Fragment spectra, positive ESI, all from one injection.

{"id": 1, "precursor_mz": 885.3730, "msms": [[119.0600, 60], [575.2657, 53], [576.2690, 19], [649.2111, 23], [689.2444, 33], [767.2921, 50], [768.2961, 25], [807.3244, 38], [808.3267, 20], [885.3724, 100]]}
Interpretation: Losses from the precursor: C6H6 to 807.3244. By mass alone: 119.0600 C7H7N2+. It comes off at 6.7 min.

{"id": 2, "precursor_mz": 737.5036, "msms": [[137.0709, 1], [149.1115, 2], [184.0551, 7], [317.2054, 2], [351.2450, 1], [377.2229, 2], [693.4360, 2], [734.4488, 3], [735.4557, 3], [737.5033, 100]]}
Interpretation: By mass alone: 137.0709 C7H9N2O+. It comes off at 5.3 min.

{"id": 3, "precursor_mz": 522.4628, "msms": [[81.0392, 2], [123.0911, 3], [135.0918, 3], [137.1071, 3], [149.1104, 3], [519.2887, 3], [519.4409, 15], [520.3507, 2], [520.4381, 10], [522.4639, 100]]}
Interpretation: By mass alone: 137.1071 C8H13N2+, 135.0918 C8H11N2+. It comes off at 7.5 min.

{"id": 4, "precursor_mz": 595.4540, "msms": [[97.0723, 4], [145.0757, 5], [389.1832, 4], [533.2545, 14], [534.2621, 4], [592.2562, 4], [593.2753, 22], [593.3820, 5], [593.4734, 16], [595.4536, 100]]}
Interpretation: Unknown. It comes off at 6.5 min.

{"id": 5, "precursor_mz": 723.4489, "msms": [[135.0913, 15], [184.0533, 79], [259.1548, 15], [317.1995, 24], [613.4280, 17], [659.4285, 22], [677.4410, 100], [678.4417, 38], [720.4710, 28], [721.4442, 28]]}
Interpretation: Losses from the precursor: CH2O2 to 677.4410. By mass alone: 135.0913 C8H11N2+. It comes off at 5.7 min.

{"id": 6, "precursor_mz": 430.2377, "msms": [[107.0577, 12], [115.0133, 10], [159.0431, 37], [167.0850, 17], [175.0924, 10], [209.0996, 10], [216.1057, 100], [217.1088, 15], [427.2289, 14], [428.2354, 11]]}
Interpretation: No confident match or formula. It comes off at 3.1 min.

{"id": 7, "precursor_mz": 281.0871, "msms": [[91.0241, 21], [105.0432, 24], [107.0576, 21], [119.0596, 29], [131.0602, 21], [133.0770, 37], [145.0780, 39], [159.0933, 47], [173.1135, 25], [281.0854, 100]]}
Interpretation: Not annotated. It comes off at 3.1 min.

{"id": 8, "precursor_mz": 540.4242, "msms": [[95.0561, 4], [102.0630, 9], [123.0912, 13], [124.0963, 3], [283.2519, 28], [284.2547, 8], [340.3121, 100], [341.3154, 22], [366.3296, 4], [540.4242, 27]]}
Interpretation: Formula candidates: C25H59N5O5P+ (35% of fragment height). The first would be C25H58N5O5P as [M+H]+. By mass alone: 123.0912 C7H11N2+. It comes off at 5.6 min.

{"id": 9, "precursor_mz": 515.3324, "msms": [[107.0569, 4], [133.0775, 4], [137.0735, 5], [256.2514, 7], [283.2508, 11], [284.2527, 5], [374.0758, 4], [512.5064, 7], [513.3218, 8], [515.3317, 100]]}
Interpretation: No annotation. It comes off at 5.9 min.

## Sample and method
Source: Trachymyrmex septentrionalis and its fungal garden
Acquired on: impact HD
Material: fungus garden
Extract: dichloromethane:methanol 2:1
Latitude and longitude as deposited: 39.78 N, 74.63 W
Dataset: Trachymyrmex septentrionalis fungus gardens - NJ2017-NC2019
